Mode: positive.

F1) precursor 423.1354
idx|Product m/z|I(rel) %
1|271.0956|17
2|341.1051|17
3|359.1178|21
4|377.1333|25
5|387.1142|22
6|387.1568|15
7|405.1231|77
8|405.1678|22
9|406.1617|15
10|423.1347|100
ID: Ion C23H20FN2O5+, likely [M+H]+ of C23H19FN2O5; structure open. (p = 0.79). It comes off at 2.2 min.
Structure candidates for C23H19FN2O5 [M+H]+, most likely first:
- O=C(O)c1cc(C2CC2)c2c(C(=O)O)c(-c3ccc4c(c3)CNCC4)c(F)cn2c1=O (in silico) (0.13)
- none of these (0.87)
Peak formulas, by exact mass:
- 271.0956: C16H15O4+
- 359.1178: C22H16FN2O2+ (loss of CH2O2 + H2O)
- 387.1142: C23H16FN2O3+ (loss of 2 H2O)
- 405.1231: C23H18FN2O4+ (loss of H2O)
- 423.1347: C23H20FN2O5+ precursor

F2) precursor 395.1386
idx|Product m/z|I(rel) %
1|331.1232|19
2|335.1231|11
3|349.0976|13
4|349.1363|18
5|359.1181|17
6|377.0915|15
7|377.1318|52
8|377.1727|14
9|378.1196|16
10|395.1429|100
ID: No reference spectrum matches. Formula: undetermined. Losses from the precursor: 2 H2O to 359.1181, C2H6O to 349.0976, CH2O2 + H2O to 331.1232. It comes off at 2.2 min.

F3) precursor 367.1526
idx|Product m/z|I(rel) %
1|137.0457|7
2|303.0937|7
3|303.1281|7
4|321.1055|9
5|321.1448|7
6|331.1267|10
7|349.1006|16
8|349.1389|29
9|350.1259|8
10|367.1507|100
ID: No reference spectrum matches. Formula: undetermined. Losses from the precursor: NH3 to 350.1259. Fragments with one fitting formula: 137.0457 C5H5N4O+. It comes off at 2.3 min.

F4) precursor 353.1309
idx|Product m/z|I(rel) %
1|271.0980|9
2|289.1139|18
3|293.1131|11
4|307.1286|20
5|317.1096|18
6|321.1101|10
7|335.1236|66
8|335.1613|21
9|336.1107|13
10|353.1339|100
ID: Probably not a sample metabolite as such: calcium adduct ion, CaC11H27N3O5S+. (p = 0.66). It comes off at 2.3 min.

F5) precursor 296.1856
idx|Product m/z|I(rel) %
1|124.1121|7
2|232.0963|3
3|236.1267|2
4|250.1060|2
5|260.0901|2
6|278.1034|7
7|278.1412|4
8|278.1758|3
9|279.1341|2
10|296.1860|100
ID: Best ion formula, uncertain: C16H26NO4+. It comes off at 2.3 min.

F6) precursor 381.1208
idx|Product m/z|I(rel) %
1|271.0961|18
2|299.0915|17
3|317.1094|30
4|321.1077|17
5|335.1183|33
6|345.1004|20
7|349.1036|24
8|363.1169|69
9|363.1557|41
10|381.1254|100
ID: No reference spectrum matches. Formula: undetermined. Losses from the precursor: 2 H2O to 345.1004. It comes off at 2.3 min.

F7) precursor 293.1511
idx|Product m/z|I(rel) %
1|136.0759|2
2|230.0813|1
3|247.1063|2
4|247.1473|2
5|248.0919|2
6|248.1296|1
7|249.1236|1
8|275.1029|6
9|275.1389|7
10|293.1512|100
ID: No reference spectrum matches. Formula: undetermined. Losses from the precursor: CH3NO to 248.1296. Fragments with one fitting formula: 136.0759 C8H10NO+. Often a marker: 136.0759 (tyrosine immonium); isomers are possible. It comes off at 2.3 min.

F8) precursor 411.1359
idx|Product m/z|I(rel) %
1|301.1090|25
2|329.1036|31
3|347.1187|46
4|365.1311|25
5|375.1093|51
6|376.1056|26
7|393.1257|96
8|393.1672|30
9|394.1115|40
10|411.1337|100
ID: Best ion formula, uncertain: C19H21F2N2O6+. (p = 0.65). It comes off at 2.3 min.
Peak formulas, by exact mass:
- 301.1090: C14H18FO6+
- 347.1187: C15H19F2NO6+•
- 365.1311: C18H19F2N2O4+ (loss of CH2O2)
- 393.1257: C19H19F2N2O5+ (loss of H2O)
- 411.1337: C19H21F2N2O6+ precursor

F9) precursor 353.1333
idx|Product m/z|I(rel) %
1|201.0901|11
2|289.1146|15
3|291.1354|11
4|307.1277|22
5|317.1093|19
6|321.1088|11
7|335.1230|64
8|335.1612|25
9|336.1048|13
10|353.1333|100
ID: Best ion formula, uncertain: C16H21N2O7+. This scan alone may not settle the call. It comes off at 2.3 min.

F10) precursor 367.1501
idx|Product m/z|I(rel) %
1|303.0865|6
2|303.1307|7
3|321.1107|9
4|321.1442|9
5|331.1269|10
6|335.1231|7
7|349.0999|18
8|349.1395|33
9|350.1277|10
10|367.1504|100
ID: The ion is C17H23N2O7+. This scan alone may not settle the call. (p = 0.97). It comes off at 2.3 min.
Peak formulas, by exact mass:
- 303.0865: C16H15O6+ (loss of CH8N2O)
- 303.1307: C13H21NO7+•
- 321.1442: C16H21N2O5+ (loss of CH2O2)
- 335.1231: C16H19N2O6+ (loss of CH4O)
- 349.1395: C17H21N2O6+ (loss of H2O)
- 367.1504: C17H23N2O7+ precursor

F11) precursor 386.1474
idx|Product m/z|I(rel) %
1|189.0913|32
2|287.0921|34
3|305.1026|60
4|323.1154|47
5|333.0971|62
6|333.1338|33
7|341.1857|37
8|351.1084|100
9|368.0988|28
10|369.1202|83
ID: Probably not a sample metabolite as such: calcium adduct ion, CaC16H28NO7+. (p = 0.64). It comes off at 2.3 min.

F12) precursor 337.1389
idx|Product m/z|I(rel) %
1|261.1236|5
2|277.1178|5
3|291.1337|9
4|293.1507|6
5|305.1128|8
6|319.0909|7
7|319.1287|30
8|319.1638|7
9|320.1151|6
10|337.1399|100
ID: Ion C16H21N2O6+, likely [M+H]+ of C16H20N2O6; structure open. (p = 0.70). It comes off at 2.3 min.
Peak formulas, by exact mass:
- 261.1236: C14H17N2O3+ (loss of C2H4O3)
- 277.1178: C14H17N2O4+ (loss of C2H4O2)
- 291.1337: C15H19N2O4+ (loss of CH2O2)
- 305.1128: C15H17N2O5+ (loss of CH4O)
- 319.1287: C16H19N2O5+ (loss of H2O)
- 337.1399: C16H21N2O6+ precursor

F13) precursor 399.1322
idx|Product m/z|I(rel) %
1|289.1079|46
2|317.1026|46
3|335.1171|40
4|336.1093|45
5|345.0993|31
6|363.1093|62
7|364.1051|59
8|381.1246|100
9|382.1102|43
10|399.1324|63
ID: Probably not a sample metabolite as such: calcium adduct ion, CaC15H28O8Na+. (p = 0.59). It comes off at 2.3 min.

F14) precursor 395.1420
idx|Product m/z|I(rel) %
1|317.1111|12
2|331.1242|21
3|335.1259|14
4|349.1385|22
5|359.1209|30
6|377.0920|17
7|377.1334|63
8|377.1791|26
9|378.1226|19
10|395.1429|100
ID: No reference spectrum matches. Formula: undetermined. Losses from the precursor: 2 H2O to 359.1209. It comes off at 2.3 min.

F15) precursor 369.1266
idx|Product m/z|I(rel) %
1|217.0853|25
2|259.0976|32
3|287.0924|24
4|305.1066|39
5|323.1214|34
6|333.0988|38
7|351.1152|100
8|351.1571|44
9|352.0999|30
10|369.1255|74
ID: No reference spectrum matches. Formula: undetermined. Losses from the precursor: NH3 to 352.0999, H2O to 351.1152, CH2O2 to 323.1214. It comes off at 2.3 min.

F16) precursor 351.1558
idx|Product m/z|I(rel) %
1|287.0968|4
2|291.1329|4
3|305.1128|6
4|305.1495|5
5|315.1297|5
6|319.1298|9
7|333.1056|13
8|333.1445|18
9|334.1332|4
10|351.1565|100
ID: Best ion formula, uncertain: C17H23N2O6+. (p = 0.75). It comes off at 2.3 min.
Peak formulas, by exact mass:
- 291.1329: C15H19N2O4+ (loss of C2H4O2)
- 305.1128: C15H17N2O5+ (loss of C2H6O)
- 305.1495: C16H21N2O4+ (loss of CH2O2)
- 319.1298: C16H19N2O5+ (loss of CH4O)
- 333.1445: C17H21N2O5+ (loss of H2O)
- 351.1565: C17H23N2O6+ precursor

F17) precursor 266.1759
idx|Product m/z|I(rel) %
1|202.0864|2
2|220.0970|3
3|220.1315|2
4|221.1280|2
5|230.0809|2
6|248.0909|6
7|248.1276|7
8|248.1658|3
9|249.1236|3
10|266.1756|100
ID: The ion is C15H24NO3+. It comes off at 2.3 min.

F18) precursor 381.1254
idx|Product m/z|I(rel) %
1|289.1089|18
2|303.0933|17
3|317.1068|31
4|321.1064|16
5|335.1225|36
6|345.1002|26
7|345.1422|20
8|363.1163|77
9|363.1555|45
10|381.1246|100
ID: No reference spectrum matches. Formula: undetermined. It comes off at 2.4 min.

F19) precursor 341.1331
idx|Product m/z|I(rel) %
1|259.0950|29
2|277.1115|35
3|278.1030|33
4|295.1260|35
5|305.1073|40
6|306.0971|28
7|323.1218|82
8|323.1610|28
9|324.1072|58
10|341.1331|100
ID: Best ion formula, uncertain: C15H21N2O7+. Another ion of the same compound would help confirm this. (p = 0.79). It comes off at 2.4 min.
Peak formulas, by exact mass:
- 278.1030: C14H16NO5+ (loss of CH5NO2)
- 306.0971: C15H16NO6+ (loss of H2O + NH3)
- 324.1072: C15H18NO7+ (loss of NH3)
- 341.1331: C15H21N2O7+ precursor

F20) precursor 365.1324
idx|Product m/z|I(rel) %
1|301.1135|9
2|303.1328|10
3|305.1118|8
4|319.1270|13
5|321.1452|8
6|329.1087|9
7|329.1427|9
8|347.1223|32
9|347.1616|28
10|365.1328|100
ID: Best ion formula, uncertain: C15H22N2NaO7+. Another ion of the same compound would help confirm this. It comes off at 2.4 min.

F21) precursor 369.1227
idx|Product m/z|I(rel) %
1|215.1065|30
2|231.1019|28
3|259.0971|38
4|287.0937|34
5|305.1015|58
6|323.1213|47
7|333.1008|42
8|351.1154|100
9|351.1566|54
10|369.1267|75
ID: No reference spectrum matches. Formula: undetermined. Losses from the precursor: 2 H2O to 333.1008. It comes off at 2.4 min.

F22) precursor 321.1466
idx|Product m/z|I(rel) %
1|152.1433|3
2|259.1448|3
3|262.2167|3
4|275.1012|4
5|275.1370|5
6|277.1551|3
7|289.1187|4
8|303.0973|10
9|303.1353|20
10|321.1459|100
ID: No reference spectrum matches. Formula: undetermined. Losses from the precursor: H2O to 303.1353. Fragments with one fitting formula: 152.1433 C10H18N+. It comes off at 2.4 min.

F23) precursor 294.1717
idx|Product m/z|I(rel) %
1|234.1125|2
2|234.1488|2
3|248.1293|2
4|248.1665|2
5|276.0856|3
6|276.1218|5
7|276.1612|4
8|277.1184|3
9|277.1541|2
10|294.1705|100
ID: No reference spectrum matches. Formula: undetermined. Losses from the precursor: H2O to 276.1612, CH2O2 to 248.1665, C2H6O to 248.1293. It comes off at 2.4 min.

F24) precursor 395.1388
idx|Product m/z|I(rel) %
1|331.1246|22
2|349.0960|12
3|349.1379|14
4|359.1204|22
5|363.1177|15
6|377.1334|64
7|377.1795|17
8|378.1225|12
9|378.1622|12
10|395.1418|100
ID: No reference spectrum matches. Formula: undetermined. Losses from the precursor: C2H6O to 349.0960. It comes off at 2.4 min.

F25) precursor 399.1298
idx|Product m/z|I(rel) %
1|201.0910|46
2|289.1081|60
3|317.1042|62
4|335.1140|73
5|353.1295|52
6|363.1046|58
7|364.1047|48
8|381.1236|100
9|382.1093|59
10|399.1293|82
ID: Probably not a sample metabolite as such: calcium adduct ion, CaC15H28O8Na+. (p = 0.84). It comes off at 2.4 min.

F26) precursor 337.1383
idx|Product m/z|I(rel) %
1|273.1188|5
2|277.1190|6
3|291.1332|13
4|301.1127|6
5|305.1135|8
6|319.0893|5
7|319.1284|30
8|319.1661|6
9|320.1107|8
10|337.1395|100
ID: Best ion formula, uncertain: C16H21N2O6+. (p = 0.90). It comes off at 2.4 min.
Peak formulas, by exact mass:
- 277.1190: C14H17N2O4+ (loss of C2H4O2)
- 291.1332: C15H19N2O4+ (loss of CH2O2)
- 305.1135: C15H17N2O5+ (loss of CH4O)
- 319.1284: C16H19N2O5+ (loss of H2O)
- 337.1395: C16H21N2O6+ precursor

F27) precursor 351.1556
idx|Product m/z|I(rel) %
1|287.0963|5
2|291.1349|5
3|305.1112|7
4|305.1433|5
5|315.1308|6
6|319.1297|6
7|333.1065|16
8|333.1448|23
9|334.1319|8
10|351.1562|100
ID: Best ion formula, uncertain: C17H23N2O6+. This scan alone may not settle the call. (p = 0.82). It comes off at 2.4 min.
Peak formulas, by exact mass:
- 291.1349: C15H19N2O4+ (loss of C2H4O2)
- 319.1297: C16H19N2O5+ (loss of CH4O)
- 333.1448: C17H21N2O5+ (loss of H2O)
- 351.1562: C17H23N2O6+ precursor

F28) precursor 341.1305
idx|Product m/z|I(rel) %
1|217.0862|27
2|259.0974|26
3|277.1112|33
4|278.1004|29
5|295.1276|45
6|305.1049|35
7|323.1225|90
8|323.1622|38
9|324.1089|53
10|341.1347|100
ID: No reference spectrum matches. Formula: undetermined. It comes off at 2.4 min.

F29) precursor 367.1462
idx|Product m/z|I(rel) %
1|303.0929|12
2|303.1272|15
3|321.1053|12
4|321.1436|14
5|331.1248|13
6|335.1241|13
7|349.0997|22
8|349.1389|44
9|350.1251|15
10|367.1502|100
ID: Likely metal adduct ion. (p = 0.57). It comes off at 2.4 min.

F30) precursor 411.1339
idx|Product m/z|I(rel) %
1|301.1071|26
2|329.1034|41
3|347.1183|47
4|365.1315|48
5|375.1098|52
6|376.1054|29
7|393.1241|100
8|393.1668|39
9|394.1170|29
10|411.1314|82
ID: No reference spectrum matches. Formula: undetermined. Losses from the precursor: H2O to 393.1241, CH2O2 + H2O to 347.1183. It comes off at 2.4 min.

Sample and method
Source given for the study: environmental samples
MS platform: Q Exactive
Material: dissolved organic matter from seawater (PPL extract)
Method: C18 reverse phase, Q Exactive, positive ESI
Extract: solid phase extraction (PPL), methanol
Data set: Lab ETNP 2017 and 2018
Keywords: DOM, marine metabolomes
Accession: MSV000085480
